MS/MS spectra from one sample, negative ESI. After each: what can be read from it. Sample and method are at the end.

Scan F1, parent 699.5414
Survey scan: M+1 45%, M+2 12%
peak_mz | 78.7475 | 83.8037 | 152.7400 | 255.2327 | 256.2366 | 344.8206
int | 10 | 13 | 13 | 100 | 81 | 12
Ion formula probably C40H75O9-. This scan alone may not settle the call. Some main peaks are unassigned, so the spectrum may be mixed. It comes off at 948 s. CE 30.

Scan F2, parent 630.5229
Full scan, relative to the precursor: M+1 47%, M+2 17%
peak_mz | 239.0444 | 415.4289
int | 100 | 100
Ion formula C37H73ClNO4-; adduct and structure open. This ion alone may not settle the call. It comes off at 948 s. CE 30.

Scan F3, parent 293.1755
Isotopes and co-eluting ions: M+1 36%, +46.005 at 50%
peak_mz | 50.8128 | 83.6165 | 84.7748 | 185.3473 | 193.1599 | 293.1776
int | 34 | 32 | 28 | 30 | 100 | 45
Ion formula C17H25O4-; adduct and structure open. This scan alone may not settle the call. It comes off at 947 s. CE 30.

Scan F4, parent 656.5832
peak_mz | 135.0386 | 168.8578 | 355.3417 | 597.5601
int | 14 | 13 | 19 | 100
Reads as inorganic or metal-containing ion. The spectrum may be mixed. It comes off at 948 s. CE 30.

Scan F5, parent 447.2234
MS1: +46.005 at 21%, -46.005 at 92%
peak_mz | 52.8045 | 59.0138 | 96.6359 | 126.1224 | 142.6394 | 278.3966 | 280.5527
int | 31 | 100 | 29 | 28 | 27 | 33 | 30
Ion formula C21H35O10-; adduct and structure open. This scan alone may not settle the call. Some main peaks are unassigned, so the spectrum may be mixed. It comes off at 949 s. CE 30.

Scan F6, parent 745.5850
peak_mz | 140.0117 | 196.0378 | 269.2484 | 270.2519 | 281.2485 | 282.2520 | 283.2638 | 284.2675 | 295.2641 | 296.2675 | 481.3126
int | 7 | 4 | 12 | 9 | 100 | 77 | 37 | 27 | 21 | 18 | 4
ion | C2H7NO4P- | - | C17H33O2- | - | C18H33O2- | - | C18H35O2- | - | C19H35O2- | - | -
Likely the lipid PE-Cer 39:1;O3 (C41H83N2O7P, [M-H]-). This scan alone may not settle the call. It comes off at 948 s. CE 30.

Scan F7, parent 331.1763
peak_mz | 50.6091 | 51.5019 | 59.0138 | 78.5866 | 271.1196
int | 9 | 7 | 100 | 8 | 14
ion | - | - | C2H3O2- | - | -
Ion formula C16H27O7-; adduct and structure open. This scan alone may not settle the call. The spectrum may be mixed. It comes off at 948 s. CE 30.

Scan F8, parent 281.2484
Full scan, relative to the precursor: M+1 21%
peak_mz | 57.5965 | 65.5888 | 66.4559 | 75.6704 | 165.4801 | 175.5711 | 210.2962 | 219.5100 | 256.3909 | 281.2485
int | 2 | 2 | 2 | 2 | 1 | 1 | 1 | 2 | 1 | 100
Ion formula probably C18H33O2-. Possibly formed in the source. It comes off at 948 s. CE 30.

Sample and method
Instrument: Thermo Orbitrap ID-X Tribrid
Sample: run type: pooled QC; method: negative mode lipidomics, C18; material: Worms; chromatography: Reversed phase; Thermo Accucore Vanquish C18+ UHPLC (100 x 2.1mm, 1.5um)
Project: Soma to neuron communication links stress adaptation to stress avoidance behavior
